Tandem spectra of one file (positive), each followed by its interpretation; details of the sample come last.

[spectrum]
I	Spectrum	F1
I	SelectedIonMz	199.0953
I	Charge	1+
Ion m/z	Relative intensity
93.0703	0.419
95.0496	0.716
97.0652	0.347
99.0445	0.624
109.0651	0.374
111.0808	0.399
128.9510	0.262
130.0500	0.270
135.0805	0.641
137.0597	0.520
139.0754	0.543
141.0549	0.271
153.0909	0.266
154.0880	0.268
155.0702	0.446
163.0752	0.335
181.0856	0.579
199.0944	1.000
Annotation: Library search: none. No confident formula. Mass differences fit H2O to 181.0856, 2 H2O to 163.0752, CH2O2 to 153.0909, C2H4O2 to 139.0754. Small ions: 155.0702 C8H11O3+, 141.0549 C7H9O3+, 130.0500 C5H8NO3+, 111.0808 C7H11O+, 109.0651 C7H9O+, 99.0445 C5H7O2+, 97.0652 C6H9O+, 95.0496 C6H7O+, 93.0703 C7H9+. tR 0.6 min.

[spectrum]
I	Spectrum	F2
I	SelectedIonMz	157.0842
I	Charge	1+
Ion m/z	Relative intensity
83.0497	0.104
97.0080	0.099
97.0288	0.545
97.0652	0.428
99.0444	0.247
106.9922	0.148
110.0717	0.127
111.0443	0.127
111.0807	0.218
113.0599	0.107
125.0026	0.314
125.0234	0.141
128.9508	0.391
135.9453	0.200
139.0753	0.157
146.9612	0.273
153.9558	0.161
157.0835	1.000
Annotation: Best ion formula, uncertain: C6H14NaO3+. This spectrum alone may not be enough to confirm it. tR 0.7 min.

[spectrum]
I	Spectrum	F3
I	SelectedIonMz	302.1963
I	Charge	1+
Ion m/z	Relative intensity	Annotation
81.0704	0.064	C6H9+
102.0917	1.000	C5H12NO+
103.0950	0.055
123.1170	0.269	C9H15+ (loss of C6H13NO5)
151.0390	0.093	C8H7O3+ (loss of C7H21NO2)
202.1073	0.108	C9H16NO4+ (loss of C6H12O)
302.1959	0.807	C15H28NO5+ precursor
Annotation: Best ion formula, uncertain: C15H28NO5+. tR 0.7 min.
Chance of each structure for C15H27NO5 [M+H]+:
- CC1(C)CC(O)CC(C)(C)N1CCOC(=O)CCC(=O)O, p=41%
- CC1(C)CC(OC(=O)CCC(=O)O)CC(C)(C)N1CCO, p=8%
- something else, p=51%

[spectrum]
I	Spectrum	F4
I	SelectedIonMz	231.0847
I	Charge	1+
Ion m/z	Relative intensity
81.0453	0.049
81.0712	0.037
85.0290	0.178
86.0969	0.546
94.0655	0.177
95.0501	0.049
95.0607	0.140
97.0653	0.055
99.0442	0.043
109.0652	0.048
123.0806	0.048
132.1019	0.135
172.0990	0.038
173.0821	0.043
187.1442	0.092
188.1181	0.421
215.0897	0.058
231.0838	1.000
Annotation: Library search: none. No confident formula. Small ions: 99.0442 C5H7O2+, 95.0607 C5H7N2+, 94.0655 C6H8N+, 81.0453 C4H5N2+. tR 0.7 min.

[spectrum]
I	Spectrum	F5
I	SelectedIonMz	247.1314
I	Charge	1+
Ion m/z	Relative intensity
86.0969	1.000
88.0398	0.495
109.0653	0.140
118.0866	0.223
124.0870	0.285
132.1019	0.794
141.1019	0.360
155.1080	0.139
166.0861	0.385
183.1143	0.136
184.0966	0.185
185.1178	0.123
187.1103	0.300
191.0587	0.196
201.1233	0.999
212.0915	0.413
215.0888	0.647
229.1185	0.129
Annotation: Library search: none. No confident formula. Mass differences fit C2H4O2 to 187.1103. Small ions: 124.0870 C6H10N3+, 109.0653 C7H9O+, 86.0969 C5H12N+. tR 0.7 min.

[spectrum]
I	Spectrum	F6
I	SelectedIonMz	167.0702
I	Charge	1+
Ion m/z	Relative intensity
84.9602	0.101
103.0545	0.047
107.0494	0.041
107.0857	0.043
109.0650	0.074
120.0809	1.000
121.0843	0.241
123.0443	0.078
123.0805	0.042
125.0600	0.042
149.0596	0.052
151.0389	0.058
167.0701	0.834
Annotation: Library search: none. No confident formula. Small ions: 123.0443 C7H7O2+, 109.0650 C7H9O+. tR 0.7 min.

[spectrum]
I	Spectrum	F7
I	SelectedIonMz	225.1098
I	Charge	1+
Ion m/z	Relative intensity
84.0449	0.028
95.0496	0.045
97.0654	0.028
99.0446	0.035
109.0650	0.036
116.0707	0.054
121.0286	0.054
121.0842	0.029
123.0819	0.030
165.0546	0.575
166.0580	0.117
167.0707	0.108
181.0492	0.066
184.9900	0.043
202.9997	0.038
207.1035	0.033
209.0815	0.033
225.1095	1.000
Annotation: Likely formula C10H18O4 ([M+Na]+, ion C10H18NaO4+). tR 0.7 min.

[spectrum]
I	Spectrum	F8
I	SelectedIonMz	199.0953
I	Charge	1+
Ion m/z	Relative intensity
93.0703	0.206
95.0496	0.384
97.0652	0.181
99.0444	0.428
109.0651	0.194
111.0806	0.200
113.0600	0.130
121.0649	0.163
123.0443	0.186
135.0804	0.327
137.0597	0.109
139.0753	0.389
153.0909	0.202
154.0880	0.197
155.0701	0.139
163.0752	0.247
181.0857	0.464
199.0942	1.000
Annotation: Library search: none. No confident formula. Mass differences fit H2O to 181.0857, 2 H2O to 163.0752, CH2O2 to 153.0909, C2H4O2 to 139.0753. Small ions: 155.0701 C8H11O3+, 123.0443 C7H7O2+, 121.0649 C8H9O+, 113.0600 C6H9O2+, 111.0806 C7H11O+, 109.0651 C7H9O+, 99.0444 C5H7O2+, 97.0652 C6H9O+, 95.0496 C6H7O+, 93.0703 C7H9+. tR 0.7 min.

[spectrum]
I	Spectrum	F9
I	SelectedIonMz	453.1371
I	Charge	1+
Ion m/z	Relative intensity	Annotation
85.0298	0.065
123.0442	0.525	C7H7O2+
139.0389	1.000	C7H7O3+
140.0424	0.104
147.0438	0.123	C9H7O2+
163.0406	0.064
165.0544	0.209	C9H9O3+
207.0682	0.073
239.0910	0.046	C12H15O5+
291.0860	0.293	C15H15O6+ (loss of C6H10O5)
292.0934	0.061
Annotation: [M+H]+ of C21H24O11; a weak lead is Catechin 7-O-glucopyranoside, OCC1OC(Oc2cc(O)c3c(c2)OC(c2ccc(O)c(O)c2)C(O)C3)C(O)C(O)C1O or something close to it. Class: Flavonoids. tR 0.7 min.
Chance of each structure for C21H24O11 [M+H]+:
- Catechin 7-O-glucopyranoside, OCC1OC(Oc2cc(O)c3c(c2)OC(c2ccc(O)c(O)c2)C(O)C3)C(O)C(O)C1O, p=50%
- Catechin-5-O-glucoside, OCC1OC(Oc2cc(O)cc3c2CC(O)C(c2ccc(O)c(O)c2)O3)C(O)C(O)C1O, p=17%
- Catechin 4'-O-glucopyranoside, OCC1OC(Oc2ccc(C3Oc4cc(O)cc(O)c4CC3O)cc2O)C(O)C(O)C1O, p=7%
- Catechin 3'-glucoside, OCC1OC(Oc2cc(C3Oc4cc(O)cc(O)c4CC3O)ccc2O)C(O)C(O)C1O, p=5%
- something else, p=21%

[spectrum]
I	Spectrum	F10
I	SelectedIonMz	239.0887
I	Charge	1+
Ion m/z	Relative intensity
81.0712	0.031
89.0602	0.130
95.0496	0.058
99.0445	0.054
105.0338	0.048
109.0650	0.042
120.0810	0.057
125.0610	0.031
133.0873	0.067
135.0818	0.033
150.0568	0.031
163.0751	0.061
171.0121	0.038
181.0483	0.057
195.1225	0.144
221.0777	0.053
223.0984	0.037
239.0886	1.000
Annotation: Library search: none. No confident formula. Mass differences fit H2O to 221.0777. Small ions: 120.0810 C8H10N+, 109.0650 C7H9O+, 99.0445 C5H7O2+, 95.0496 C6H7O+, 89.0602 C4H9O2+. tR 0.7 min.

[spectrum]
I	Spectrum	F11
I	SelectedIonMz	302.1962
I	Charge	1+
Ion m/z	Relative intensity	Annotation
81.0704	0.060	C6H9+
102.0917	1.000	C5H12NO+
103.0949	0.059
123.0443	0.053	C7H7O2+ (loss of C8H21NO3)
123.1169	0.267	C9H15+ (loss of C6H13NO5)
151.0389	0.146	C8H7O3+ (loss of C7H21NO2)
302.1958	0.712	C15H28NO5+ precursor
Annotation: Tentatively CC1(C)CC(OC(=O)CCC(=O)O)CC(C)(C)N1CCO (C15H27NO5, [M+H]+). tR 0.8 min.
Chance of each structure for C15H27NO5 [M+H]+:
- CC1(C)CC(OC(=O)CCC(=O)O)CC(C)(C)N1CCO, p=63%
- CC1(C)CC(O)CC(C)(C)N1CCOC(=O)CCC(=O)O, p=5%
- CCON1C(C)(C)CC(OC(=O)CCC(=O)O)CC1(C)C, p=4%
- CC(O)N1C(C)(C)CC(OC(=O)CCC(=O)O)CC1(C)C, p=3%
- something else, p=25%

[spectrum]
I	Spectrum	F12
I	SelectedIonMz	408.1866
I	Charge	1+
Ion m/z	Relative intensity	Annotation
167.0701	1.000	C9H11O3+
168.0736	0.121
193.0857	0.047	C11H13O3+
211.0962	0.158	C11H15O4+ (loss of C6H15NO6)
229.1071	0.104	C11H17O5+ (loss of C6H13NO5)
Annotation: [M+NH4]+ of C17H26O10; a weak lead is COc1cc(CC(O)CO)cc(OC)c1OC1OC(CO)C(O)C(O)C1O or something close to it. tR 0.8 min.
Chance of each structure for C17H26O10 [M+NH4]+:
- COc1cc(CC(O)CO)cc(OC)c1OC1OC(CO)C(O)C(O)C1O, p=53%
- Todatriol glucoside, COc1cc(CC(O)COC2OC(CO)C(O)C(O)C2O)cc(O)c1OC, p=10%
- COc1cc(CC(O)COC2OC(CO)C(O)C(O)C2O)cc(OC)c1O, p=6%
- something else, p=31%

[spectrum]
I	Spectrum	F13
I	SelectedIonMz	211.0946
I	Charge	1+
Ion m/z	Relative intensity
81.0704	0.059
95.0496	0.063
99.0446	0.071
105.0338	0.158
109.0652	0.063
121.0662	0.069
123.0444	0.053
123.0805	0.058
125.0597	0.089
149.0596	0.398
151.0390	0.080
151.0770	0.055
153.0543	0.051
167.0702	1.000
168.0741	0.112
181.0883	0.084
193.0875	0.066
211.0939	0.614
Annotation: Best ion formula, uncertain: C9H16NaO4+. This scan alone may not settle the call. tR 0.8 min.

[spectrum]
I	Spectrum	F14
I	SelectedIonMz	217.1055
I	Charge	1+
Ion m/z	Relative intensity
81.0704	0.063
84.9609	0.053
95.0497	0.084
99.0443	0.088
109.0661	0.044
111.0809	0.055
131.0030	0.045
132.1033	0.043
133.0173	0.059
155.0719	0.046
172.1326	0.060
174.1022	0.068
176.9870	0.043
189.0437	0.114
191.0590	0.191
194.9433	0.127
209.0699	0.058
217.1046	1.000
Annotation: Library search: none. No confident formula. Small ions: 99.0443 C5H7O2+, 81.0704 C6H9+. tR 0.8 min.

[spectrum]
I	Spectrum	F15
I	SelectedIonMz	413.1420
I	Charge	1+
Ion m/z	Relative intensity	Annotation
89.0622	0.009
136.0513	0.031	C8H8O2+•
140.0688	0.026
167.0714	0.014
181.0502	0.011	C9H9O4+
184.0763	0.012
185.0434	0.010
189.0547	0.046	C11H9O3+
215.0615	0.013
225.1114	0.013	C12H17O4+ (loss of C5H9NaO6)
239.0929	0.011
246.1260	0.017	C15H18O3+•
250.0812	0.078	C11H15NaO5+•
251.0425	0.010
251.0883	0.152	C11H16NaO5+ (loss of C6H10O5)
282.1218	0.010
282.1495	0.051
413.1412	1.000	C17H26NaO10+ precursor
Annotation: [M+Na]+ of C17H26O10; a weak lead is COc1cc(CC(O)CO)cc(OC)c1OC1OC(CO)C(O)C(O)C1O or something close to it. tR 0.8 min.
Chance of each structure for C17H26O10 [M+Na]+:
- COc1cc(CC(O)CO)cc(OC)c1OC1OC(CO)C(O)C(O)C1O, p=65%
- something else, p=35%

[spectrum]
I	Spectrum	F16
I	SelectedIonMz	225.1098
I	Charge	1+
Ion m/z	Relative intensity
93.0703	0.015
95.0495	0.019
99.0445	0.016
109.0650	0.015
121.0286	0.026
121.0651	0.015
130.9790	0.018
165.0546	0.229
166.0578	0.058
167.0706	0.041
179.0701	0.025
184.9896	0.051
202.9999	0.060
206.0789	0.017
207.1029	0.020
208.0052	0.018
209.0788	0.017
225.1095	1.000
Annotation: Likely formula C10H18O4 ([M+Na]+, ion C10H18NaO4+). tR 0.8 min.

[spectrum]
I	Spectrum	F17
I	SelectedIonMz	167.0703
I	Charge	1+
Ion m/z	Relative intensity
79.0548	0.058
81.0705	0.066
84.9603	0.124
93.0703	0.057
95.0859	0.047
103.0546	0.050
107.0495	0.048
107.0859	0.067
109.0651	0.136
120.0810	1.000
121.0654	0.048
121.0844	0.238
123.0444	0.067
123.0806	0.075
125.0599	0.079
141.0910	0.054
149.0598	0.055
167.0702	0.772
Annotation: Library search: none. No confident formula. Small ions: 125.0599 C7H9O2+, 123.0444 C7H7O2+, 109.0651 C7H9O+, 107.0859 C8H11+, 103.0546 C8H7+, 93.0703 C7H9+, 81.0705 C6H9+, 79.0548 C6H7+. tR 0.8 min.

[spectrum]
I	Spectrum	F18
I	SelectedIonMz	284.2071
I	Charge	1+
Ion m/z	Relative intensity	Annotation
89.0602	0.601	C4H9O2+ (loss of C8H21NO4)
133.0859	0.495	C6H13O3+ (loss of C6H17NO3)
151.0983	0.047
152.0590	0.042
167.0722	0.042
177.1123	0.097
183.1152	0.057
187.0299	0.063
239.1487	1.000	C10H23O6+ (loss of C2H7N)
240.1521	0.158
253.0899	0.045
Annotation: Likely formula C12H26O6 ([M+NH4]+, ion C12H30NO6+). This scan alone may not settle the call. tR 0.8 min.

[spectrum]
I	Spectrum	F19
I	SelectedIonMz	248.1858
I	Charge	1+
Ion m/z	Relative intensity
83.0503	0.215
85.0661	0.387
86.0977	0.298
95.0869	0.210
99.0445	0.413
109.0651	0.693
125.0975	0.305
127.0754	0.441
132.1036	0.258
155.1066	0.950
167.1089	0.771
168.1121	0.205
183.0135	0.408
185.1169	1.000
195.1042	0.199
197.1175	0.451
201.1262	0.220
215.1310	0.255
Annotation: Likely formula C12H22O4 ([M+NH4]+, ion C12H26NO4+). tR 0.8 min.

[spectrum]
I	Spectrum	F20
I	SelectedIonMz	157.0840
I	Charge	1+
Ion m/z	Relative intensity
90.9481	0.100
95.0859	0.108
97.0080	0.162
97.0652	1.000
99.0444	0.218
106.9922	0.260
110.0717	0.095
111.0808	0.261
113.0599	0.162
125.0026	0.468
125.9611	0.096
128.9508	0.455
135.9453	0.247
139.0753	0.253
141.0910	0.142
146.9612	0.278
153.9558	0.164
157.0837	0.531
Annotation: Best ion formula, uncertain: C6H14NaO3+. This spectrum alone may not be enough to confirm it. tR 0.8 min.

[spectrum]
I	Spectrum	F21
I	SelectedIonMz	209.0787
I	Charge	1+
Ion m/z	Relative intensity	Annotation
87.0447	0.073	C4H7O2+ (loss of C5H7NaO2)
93.0702	0.081	C7H9+ (loss of C2H5NaO4)
99.0445	0.090	C5H7O2+ (loss of C4H7NaO2)
105.0338	0.168	C7H5O+ (loss of C2H9NaO3)
109.0651	0.079	C7H9O+ (loss of C2H5NaO3)
121.0650	0.076	C8H9O+ (loss of CH5NaO3)
123.0805	0.068
149.0597	0.413	C9H9O2+ (loss of H5NaO2)
151.0393	0.073
151.0752	0.070	C9H11O2+ (loss of H3NaO2)
167.0702	1.000	C9H11O3+ (loss of H3NaO)
177.0551	0.070
181.0883	0.085
187.0303	0.298
187.0471	0.071
205.0407	0.127
205.0581	0.077
209.0784	0.572	C9H14NaO4+ precursor
Annotation: Best ion formula, uncertain: C9H14NaO4+. This scan alone may not settle the call. tR 0.9 min.

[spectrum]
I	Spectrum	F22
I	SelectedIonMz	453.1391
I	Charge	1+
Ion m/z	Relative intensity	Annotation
123.0442	0.510	C7H7O2+
139.0389	1.000	C7H7O3+
140.0425	0.097
147.0444	0.133	C9H7O2+
151.0408	0.077
163.0408	0.051
165.0546	0.213	C9H9O3+
207.0677	0.053
291.0859	0.289	C15H15O6+ (loss of C6H10O5)
292.0940	0.049
Annotation: [M+H]+ of C21H24O11; a weak lead is Catechin 7-O-glucopyranoside, OCC1OC(Oc2cc(O)c3c(c2)OC(c2ccc(O)c(O)c2)C(O)C3)C(O)C(O)C1O or something close to it. Class: Flavonoids. tR 0.9 min.
Chance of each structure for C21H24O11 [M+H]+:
- Catechin 7-O-glucopyranoside, OCC1OC(Oc2cc(O)c3c(c2)OC(c2ccc(O)c(O)c2)C(O)C3)C(O)C(O)C1O, p=50%
- Catechin-5-O-glucoside, OCC1OC(Oc2cc(O)cc3c2CC(O)C(c2ccc(O)c(O)c2)O3)C(O)C(O)C1O, p=17%
- Catechin 4'-O-glucopyranoside, OCC1OC(Oc2ccc(C3Oc4cc(O)cc(O)c4CC3O)cc2O)C(O)C(O)C1O, p=7%
- Catechin 3'-glucoside, OCC1OC(Oc2cc(C3Oc4cc(O)cc(O)c4CC3O)ccc2O)C(O)C(O)C1O, p=5%
- something else, p=21%

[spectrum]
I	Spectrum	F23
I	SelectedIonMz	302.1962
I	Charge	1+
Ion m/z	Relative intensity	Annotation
81.0704	0.052	C6H9+
102.0917	1.000	C5H12NO+
103.0949	0.063
123.1170	0.275	C9H15+ (loss of C6H13NO5)
151.0390	0.047	C8H7O3+ (loss of C7H21NO2)
302.1959	0.675	C15H28NO5+ precursor
Annotation: Tentatively CC1(C)CC(OC(=O)CCC(=O)O)CC(C)(C)N1CCO (C15H27NO5, [M+H]+). tR 0.9 min.
Chance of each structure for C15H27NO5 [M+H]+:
- CC1(C)CC(OC(=O)CCC(=O)O)CC(C)(C)N1CCO, p=66%
- CC1(C)CC(O)CC(C)(C)N1CCOC(=O)CCC(=O)O, p=5%
- CCON1C(C)(C)CC(OC(=O)CCC(=O)O)CC1(C)C, p=4%
- CC(O)N1C(C)(C)CC(OC(=O)CCC(=O)O)CC1(C)C, p=3%
- something else, p=22%

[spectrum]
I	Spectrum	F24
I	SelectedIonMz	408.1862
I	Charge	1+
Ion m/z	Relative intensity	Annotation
167.0702	1.000	C9H11O3+
168.0737	0.108
193.0862	0.047	C11H13O3+
211.0964	0.157	C11H15O4+ (loss of C6H15NO6)
229.1066	0.104	C11H17O5+ (loss of C6H13NO5)
Annotation: [M+NH4]+ of C17H26O10; a weak lead is COc1cc(CC(O)CO)cc(OC)c1OC1OC(CO)C(O)C(O)C1O or something close to it. tR 0.9 min.
Chance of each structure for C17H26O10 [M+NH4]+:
- COc1cc(CC(O)CO)cc(OC)c1OC1OC(CO)C(O)C(O)C1O, p=53%
- Todatriol glucoside, COc1cc(CC(O)COC2OC(CO)C(O)C(O)C2O)cc(O)c1OC, p=10%
- COc1cc(CC(O)COC2OC(CO)C(O)C(O)C2O)cc(OC)c1O, p=6%
- something else, p=31%

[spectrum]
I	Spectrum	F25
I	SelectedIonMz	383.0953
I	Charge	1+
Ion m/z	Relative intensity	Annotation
97.0295	0.014
104.1082	0.012
107.0860	0.011	C8H11+
110.0723	0.011
120.0818	0.015
127.0407	0.017
140.0693	0.021
183.1013	0.021	C10H15O3+ (loss of C5H5NaO7)
184.0755	0.038
185.0418	0.190	C6H10NaO5+ (loss of C9H10O5)
186.0471	0.013
221.0421	0.117	C9H10NaO5+ (loss of C6H10O5)
243.7974	0.009
252.0761	0.049
294.1835	0.012
338.1767	0.013
369.1294	0.011
383.0945	1.000	C15H20NaO10+ precursor
Annotation: Likely formula C15H20O10 ([M+Na]+, ion C15H20NaO10+). tR 0.9 min.
Chance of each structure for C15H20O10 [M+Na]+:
- Glucosyringic acid, COc1cc(C(=O)O)cc(OC)c1OC1OC(CO)C(O)C(O)C1O, p=8%
- Benzoic acid + 1O, 2MeO, O-Hex, COc1cc(C(=O)OC2OC(CO)C(O)C(O)C2O)cc(OC)c1O, p=7%
- something else, p=85%

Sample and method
Listed for the study as a whole: Homo sapiens, environmental samples
Acquired on: Orbitrap (Q-Exactive)
Preparation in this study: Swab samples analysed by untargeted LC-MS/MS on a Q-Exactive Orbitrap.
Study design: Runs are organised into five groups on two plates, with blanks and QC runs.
Material: swab
